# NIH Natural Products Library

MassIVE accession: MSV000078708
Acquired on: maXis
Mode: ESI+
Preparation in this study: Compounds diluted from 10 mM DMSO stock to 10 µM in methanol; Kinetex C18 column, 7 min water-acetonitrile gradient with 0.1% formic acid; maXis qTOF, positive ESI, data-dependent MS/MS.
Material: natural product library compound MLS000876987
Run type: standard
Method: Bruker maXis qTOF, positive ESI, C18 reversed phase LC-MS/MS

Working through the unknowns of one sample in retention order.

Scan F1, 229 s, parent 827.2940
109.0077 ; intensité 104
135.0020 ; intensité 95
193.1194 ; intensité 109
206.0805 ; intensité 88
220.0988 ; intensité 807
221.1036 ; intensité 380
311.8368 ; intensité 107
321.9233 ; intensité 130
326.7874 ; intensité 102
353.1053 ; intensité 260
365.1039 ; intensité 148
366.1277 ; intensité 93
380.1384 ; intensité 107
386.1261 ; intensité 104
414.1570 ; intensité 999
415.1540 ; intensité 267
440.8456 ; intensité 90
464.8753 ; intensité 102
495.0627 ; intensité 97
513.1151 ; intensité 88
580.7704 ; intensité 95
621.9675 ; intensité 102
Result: Tentatively Noscapine, COc1ccc2c(c1OC)C(=O)OC2C1c2c(cc3c(c2OC)OCO3)CCN1C or a related isomer (C22H23NO7, [2M+H]+). Another ion of the same compound would help confirm this. Confidence 0.61.
Assigned peaks: 193.1194 = C7H17N2O4+; 206.0805 = C11H12NO3+; 220.0988 = C12H14NO3+

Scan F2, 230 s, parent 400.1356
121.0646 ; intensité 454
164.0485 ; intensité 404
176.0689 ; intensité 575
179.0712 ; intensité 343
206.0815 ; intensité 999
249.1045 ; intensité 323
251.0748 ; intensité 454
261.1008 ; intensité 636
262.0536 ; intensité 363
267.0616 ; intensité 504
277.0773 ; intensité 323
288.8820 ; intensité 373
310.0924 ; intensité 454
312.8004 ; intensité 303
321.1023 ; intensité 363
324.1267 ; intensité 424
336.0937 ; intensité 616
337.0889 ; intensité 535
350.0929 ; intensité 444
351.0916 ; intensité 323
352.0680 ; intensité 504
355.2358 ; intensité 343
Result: Formula candidates: C17H26N3O4S2+ (86% of fragment height).

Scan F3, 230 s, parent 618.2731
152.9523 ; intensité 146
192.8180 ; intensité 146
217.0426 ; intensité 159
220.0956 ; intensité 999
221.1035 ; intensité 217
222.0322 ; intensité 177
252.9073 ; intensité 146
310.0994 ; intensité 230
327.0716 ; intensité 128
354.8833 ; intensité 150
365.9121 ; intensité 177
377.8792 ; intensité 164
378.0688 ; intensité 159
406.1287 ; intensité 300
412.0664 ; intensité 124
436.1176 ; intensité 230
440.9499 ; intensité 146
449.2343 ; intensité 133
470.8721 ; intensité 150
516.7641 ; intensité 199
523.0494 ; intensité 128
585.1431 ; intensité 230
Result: Formula candidates: C28H44NO14+ (55% of fragment height).

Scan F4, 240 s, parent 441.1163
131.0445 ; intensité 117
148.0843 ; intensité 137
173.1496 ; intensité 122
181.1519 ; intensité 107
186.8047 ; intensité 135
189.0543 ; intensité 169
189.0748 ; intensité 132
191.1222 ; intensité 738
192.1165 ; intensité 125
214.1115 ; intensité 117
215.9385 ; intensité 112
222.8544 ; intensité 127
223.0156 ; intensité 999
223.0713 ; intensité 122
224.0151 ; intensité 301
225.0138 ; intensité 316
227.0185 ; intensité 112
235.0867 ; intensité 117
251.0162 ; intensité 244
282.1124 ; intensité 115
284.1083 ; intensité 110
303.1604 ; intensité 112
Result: Likely Cc1c(CC(=O)N2CC3CC(C2)c2cccc(=O)n2C3)c(=O)oc2cc(O)c(Cl)cc12 (C23H21ClN2O5, [M+H]+). Confidence 0.82.
Structure candidates for C23H21ClN2O5 [M+H]+, most likely first: 82% Cc1c(CC(=O)N2CC3CC(C2)c2cccc(=O)n2C3)c(=O)oc2cc(O)c(Cl)cc12; 18% something else
Assigned peaks: 131.0445 = C4H7N2O3+; 189.0543 = C11H9O3+; 189.0748 = C8H13O5+; 282.1124 = C17H16NO3+

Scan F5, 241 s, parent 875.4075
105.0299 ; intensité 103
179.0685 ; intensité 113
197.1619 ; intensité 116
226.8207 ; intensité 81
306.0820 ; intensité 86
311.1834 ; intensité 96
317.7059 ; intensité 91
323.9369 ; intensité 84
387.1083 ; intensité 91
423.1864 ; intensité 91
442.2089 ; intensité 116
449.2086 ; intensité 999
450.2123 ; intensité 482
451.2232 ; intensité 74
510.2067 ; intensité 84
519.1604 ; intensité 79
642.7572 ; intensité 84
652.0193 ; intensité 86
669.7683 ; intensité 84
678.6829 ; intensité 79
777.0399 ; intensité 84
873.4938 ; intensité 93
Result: Likely formula C24H30N2O5 ([2M+Na]+, ion C48H60N4NaO10+). Another ion of the same compound would help confirm this. Confidence 0.77.
Assigned peaks: 197.1619 = C9H22N2NaO+

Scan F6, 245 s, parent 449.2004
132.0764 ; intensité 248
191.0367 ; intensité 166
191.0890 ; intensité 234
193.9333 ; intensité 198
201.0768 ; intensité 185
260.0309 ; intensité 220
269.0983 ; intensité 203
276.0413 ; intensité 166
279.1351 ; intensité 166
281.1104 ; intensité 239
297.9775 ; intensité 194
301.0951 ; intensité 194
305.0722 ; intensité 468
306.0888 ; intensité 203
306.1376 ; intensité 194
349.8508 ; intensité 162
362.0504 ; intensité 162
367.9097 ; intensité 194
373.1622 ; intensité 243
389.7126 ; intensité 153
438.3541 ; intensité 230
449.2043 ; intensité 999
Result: Best ion formula, uncertain: C24H30N2NaO5+. Another ion of the same compound would help confirm this.

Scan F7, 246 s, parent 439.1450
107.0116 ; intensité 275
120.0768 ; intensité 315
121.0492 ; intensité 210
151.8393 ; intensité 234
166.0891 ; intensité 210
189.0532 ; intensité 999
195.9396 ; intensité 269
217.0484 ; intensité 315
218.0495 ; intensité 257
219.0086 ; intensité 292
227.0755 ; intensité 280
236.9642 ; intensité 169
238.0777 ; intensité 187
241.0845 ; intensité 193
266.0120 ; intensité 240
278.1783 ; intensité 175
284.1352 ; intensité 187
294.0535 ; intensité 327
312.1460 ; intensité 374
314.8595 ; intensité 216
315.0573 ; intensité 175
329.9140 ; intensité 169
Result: Likely formula C23H22N2O7 ([M+H]+, ion C23H23N2O7+). This scan alone may not settle the call. Confidence 0.77.
Assigned peaks: 121.0492 = C4H9O4+

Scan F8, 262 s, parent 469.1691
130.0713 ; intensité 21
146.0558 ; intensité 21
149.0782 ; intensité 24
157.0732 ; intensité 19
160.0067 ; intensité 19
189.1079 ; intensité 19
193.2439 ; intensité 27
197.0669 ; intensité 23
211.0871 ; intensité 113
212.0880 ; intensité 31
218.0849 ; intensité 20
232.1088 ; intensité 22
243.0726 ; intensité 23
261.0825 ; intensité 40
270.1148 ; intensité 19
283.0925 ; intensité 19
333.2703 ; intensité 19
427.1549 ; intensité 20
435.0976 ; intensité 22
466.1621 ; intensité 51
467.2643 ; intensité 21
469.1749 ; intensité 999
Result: Best ion formula, uncertain: C26H26N2NaO5+. Another ion of the same compound would help confirm this.

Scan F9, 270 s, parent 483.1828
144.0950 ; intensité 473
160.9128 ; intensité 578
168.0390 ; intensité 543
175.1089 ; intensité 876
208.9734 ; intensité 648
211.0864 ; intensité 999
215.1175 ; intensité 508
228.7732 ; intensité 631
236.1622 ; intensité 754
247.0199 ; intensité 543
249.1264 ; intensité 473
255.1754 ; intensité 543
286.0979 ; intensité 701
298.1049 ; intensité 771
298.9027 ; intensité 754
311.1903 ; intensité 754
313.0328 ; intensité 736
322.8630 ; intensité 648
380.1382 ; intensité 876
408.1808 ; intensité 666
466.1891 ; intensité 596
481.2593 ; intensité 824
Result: Tentatively Cc1c(OCC(=O)N2CC3CC(C2)c2cccc(=O)n2C3)ccc2c3c(c(=O)oc12)CCCC3 or a related isomer (C27H28N2O5, [M+Na]+). Another ion of the same compound would help confirm this. Confidence 0.65.

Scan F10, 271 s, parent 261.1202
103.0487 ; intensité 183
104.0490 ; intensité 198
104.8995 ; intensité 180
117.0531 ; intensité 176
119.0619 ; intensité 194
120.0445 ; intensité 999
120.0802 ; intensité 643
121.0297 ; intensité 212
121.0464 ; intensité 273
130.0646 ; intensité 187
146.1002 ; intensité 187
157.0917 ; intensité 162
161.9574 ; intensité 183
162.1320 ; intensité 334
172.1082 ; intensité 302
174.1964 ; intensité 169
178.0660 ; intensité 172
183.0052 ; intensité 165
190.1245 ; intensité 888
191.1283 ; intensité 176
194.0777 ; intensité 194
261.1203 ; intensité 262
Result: Likely formula C14H16N2O3 ([M+H]+, ion C14H17N2O3+). Confidence 0.88.
Structure candidates for C14H16N2O3 [M+H]+, most likely first: 46% Phetharbital, CCC1(CC)C(=O)NC(=O)N(c2ccccc2)C1=O; 54% something else
Assigned peaks: 103.0487 = C3H7N2O2+; 104.0490 = C7H6N+; 117.0531 = C5H9O3+; 119.0619 = C7H7N2+; 120.0445 = C7H6NO+; 120.0802 = C8H10N+; 121.0297 = C7H5O2+; 130.0646 = C9H8N+; 178.0660 = C13H8N+; 190.1245 = C12H16NO+

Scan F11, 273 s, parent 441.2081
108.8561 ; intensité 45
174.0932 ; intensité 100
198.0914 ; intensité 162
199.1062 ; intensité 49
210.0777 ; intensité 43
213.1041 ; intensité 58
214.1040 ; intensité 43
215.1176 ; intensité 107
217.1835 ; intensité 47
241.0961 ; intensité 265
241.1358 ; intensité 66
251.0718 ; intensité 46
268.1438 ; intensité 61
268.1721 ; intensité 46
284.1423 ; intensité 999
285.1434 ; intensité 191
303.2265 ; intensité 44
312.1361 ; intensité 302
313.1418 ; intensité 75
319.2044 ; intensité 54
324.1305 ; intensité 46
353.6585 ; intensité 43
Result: [M+H]+ of C23H28N4O5; probably COc1ccc2[nH]c3c(c2c1)CCN1C(=O)N(C(C)C(=O)NCC2CCCO2)C(=O)C31C or a near isomer. Class: Carboxylic acids and derivatives. Confidence 0.73.
Structure candidates for C23H28N4O5 [M+H]+, most likely first: 73% COc1ccc2[nH]c3c(c2c1)CCN1C(=O)N(C(C)C(=O)NCC2CCCO2)C(=O)C31C; 27% something else
Assigned peaks: 174.0932 = C11H12NO+; 198.0914 = C13H12NO+; 210.0777 = C10H12NO4+; 213.1041 = C13H13N2O+; 215.1176 = C13H15N2O+; 241.1358 = C15H17N2O+; 251.0718 = C16H11O3+; 268.1438 = C16H18N3O+; 268.1721 = C18H22NO+

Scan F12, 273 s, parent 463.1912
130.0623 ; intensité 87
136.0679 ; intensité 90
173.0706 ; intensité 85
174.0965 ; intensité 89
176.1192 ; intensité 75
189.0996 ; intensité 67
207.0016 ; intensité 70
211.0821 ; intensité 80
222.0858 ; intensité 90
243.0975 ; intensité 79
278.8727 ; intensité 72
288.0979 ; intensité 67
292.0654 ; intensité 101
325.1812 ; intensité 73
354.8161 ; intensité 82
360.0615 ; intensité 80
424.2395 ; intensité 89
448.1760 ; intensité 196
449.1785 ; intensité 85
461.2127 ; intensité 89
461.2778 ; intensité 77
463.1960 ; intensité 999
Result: [M+Na]+ of C23H28N4O5; probably COc1ccc2[nH]c3c(c2c1)CCN1C(=O)N(C(C)C(=O)NCC2CCCO2)C(=O)C31C or a near isomer. Another ion of the same compound would help confirm this. Confidence 0.76.
Assigned peaks: 176.1192 = C10H14N3+; 207.0016 = C6H4N2NaO5+; 463.1960 = precursor

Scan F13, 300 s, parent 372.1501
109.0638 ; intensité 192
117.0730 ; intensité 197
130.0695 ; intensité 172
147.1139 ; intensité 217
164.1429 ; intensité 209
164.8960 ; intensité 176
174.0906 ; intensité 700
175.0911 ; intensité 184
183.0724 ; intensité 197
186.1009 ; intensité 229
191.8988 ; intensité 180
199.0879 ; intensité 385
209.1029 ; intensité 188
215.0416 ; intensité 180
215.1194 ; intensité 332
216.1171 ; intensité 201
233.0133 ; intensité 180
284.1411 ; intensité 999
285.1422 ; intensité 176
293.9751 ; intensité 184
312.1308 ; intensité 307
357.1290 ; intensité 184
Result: Tentatively COC(=O)C(C)N1C(=O)N2CCc3c([nH]c4ccc(OC)cc34)C2(C)C1=O or a related isomer (C19H21N3O5, [M+H]+). This scan alone may not settle the call. Confidence 0.62.
Structure candidates for C19H21N3O5 [M+H]+, most likely first: 62% COC(=O)C(C)N1C(=O)N2CCc3c([nH]c4ccc(OC)cc34)C2(C)C1=O; 38% something else
Assigned peaks: 147.1139 = C6H15N2O2+; 164.1429 = C11H18N+; 174.0906 = C11H12NO+; 199.0879 = C12H11N2O+; 215.1194 = C13H15N2O+; 284.1411 = C16H18N3O2+

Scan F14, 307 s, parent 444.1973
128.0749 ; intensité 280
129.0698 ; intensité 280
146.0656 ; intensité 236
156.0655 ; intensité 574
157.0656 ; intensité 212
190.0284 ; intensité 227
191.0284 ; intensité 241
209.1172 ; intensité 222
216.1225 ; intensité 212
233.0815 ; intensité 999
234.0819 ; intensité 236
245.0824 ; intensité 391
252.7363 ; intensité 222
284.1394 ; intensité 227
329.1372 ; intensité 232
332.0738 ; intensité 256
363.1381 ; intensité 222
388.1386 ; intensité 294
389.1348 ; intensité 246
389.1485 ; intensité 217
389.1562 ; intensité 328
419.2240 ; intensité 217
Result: Tentatively CCCc1cc(=O)oc2c3c(cc(OCC(=O)N4CCCC4C(=O)O)c12)OC(C)(C)CC3 or a related isomer (C24H29NO7, [M+H]+). Confidence 0.64.
Structure candidates for C24H29NO7 [M+H]+, most likely first: 44% CCCc1cc(=O)oc2c3c(cc(OCC(=O)N4CCCC4C(=O)O)c12)OC(C)(C)CC3; 56% something else
Assigned peaks: 129.0698 = C10H9+; 156.0655 = C7H10NO3+; 157.0656 = C11H9O+; 209.1172 = C12H17O3+; 216.1225 = C10H18NO4+; 233.0815 = C13H13O4+; 245.0824 = C14H13O4+; 329.1372 = C19H21O5+; 332.0738 = C16H14NO7+; 388.1386 = C20H22NO7+; 389.1562 = C21H25O7+

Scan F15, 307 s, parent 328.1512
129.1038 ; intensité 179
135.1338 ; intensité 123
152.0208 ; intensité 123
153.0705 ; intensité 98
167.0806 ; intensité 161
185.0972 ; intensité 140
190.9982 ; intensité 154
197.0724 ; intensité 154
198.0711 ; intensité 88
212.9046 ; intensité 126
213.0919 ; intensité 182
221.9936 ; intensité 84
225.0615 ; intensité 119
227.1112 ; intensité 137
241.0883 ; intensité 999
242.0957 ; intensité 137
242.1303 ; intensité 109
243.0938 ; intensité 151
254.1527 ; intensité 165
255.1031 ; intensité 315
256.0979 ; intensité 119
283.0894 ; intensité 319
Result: Likely formula C19H21NO4 ([M+H]+, ion C19H22NO4+). Confidence 0.76.
Structure candidates for C19H21NO4 [M+H]+, most likely first: 10% Cc1coc2c(C)c3oc(=O)c(CC(=O)NC(C)C)c(C)c3cc12; 9% Cc1oc2cc3oc(=O)c(CC(=O)NC(C)C)c(C)c3cc2c1C; 81% something else
Assigned peaks: 153.0705 = C12H9+; 185.0972 = C13H13O+; 213.0919 = C14H13O2+; 241.0883 = C15H13O3+; 242.0957 = C18H12N+; 254.1527 = C17H20NO+; 255.1031 = C16H15O3+; 256.0979 = C15H14NO3+

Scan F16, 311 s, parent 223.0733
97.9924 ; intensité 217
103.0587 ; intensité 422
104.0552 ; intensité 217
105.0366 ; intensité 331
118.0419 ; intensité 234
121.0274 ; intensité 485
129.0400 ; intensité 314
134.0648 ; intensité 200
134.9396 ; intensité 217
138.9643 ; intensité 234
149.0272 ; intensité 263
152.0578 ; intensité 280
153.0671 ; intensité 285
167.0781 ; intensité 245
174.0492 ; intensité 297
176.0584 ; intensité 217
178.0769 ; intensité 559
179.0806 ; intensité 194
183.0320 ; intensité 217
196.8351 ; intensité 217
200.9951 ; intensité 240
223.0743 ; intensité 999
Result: Best ion formula, uncertain: C15H11O2+. Much of the strong signal is not assigned to this ion.

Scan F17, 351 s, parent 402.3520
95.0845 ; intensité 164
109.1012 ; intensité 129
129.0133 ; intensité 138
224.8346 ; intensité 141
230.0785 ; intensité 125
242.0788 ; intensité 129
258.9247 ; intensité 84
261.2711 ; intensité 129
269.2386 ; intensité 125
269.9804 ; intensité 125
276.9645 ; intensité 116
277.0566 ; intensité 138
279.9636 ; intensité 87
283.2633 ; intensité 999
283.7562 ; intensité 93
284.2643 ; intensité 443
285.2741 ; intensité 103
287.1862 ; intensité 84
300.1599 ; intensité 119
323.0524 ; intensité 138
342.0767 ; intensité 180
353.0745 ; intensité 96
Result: Best ion formula, uncertain: C23H48NO4+. This scan alone may not settle the call. Much of the strong signal is not assigned to this ion.

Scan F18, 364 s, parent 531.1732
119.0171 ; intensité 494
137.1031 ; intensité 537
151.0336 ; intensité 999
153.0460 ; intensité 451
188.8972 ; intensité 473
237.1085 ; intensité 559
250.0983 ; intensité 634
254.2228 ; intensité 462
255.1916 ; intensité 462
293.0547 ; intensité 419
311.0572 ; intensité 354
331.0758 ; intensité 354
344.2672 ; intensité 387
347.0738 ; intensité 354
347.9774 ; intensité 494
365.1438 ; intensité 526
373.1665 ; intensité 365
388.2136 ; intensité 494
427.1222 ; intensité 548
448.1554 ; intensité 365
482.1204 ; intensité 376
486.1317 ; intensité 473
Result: Composition C32H28NaO6+; not identified further. Another ion of the same compound would help confirm this. Much of the strong signal is not assigned to this ion.

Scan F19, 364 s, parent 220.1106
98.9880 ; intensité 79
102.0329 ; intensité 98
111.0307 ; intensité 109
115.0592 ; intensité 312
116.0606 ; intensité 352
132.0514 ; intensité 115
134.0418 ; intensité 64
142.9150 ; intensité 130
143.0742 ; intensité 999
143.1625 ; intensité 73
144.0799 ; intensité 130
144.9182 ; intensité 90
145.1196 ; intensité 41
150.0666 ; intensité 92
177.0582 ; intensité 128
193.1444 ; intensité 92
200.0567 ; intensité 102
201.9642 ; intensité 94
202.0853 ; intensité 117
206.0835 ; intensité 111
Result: [M+H]+ of C16H13N; best candidate, uncertain: N-Phenyl-2-naphthylamine, c1ccc(Nc2ccc3ccccc3c2)cc1. Confidence 0.51.
Structure candidates for C16H13N [M+H]+, most likely first: 51% N-Phenyl-2-naphthylamine, c1ccc(Nc2ccc3ccccc3c2)cc1; 13% N-Phenyl-1-naphthylamine, c1ccc(Nc2cccc3ccccc23)cc1; 36% something else
Assigned peaks: 102.0329 = C7H4N+

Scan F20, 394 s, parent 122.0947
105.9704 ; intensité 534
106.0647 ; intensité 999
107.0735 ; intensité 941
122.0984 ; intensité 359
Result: [M+H]+ of C8H11N; best candidate, uncertain: N,N-Dimethylaniline, CN(C)c1ccccc1. Class: Pyridines and derivatives. This scan alone may not settle the call. Confidence 0.53.
Structure candidates for C8H11N [M+H]+, most likely first: 53% N,N-Dimethylaniline, CN(C)c1ccccc1; 5% 2,4,6-Trimethylpyridine, Cc1cc(C)nc(C)c1; 42% something else
Assigned peaks: 106.0647 = C7H8N+; 122.0984 = precursor

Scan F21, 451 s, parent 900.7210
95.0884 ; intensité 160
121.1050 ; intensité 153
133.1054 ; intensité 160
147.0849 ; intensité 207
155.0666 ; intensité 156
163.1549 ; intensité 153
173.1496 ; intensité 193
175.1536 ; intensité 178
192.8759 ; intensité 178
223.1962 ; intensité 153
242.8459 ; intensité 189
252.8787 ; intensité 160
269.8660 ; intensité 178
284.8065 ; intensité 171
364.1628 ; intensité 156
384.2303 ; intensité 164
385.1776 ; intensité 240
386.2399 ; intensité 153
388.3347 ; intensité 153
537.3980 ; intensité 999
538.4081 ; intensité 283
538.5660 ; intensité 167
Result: Low-mass fragments fit 163.1549 C6H19N4O+.

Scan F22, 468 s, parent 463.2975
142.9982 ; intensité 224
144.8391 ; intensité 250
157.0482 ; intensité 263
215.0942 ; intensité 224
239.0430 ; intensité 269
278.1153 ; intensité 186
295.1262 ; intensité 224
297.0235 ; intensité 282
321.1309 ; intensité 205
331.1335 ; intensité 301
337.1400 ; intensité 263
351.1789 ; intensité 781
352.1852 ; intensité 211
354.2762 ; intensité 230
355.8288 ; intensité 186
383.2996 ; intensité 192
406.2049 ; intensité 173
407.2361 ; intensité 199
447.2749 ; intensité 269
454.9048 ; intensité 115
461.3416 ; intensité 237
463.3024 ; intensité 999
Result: Precursor loses C4H8 to 407.2361. Low-mass fragments fit 142.9982 C5H3O5+.

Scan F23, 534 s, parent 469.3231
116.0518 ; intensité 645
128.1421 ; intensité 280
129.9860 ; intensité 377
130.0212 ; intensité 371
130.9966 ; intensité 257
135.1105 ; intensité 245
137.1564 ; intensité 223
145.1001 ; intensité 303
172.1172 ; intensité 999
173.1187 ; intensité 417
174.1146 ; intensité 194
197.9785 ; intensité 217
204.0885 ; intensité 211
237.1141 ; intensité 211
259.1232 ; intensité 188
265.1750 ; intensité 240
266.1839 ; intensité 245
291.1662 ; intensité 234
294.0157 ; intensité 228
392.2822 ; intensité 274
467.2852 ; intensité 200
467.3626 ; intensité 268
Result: Low-mass fragments fit 128.1421 C8H18N+.
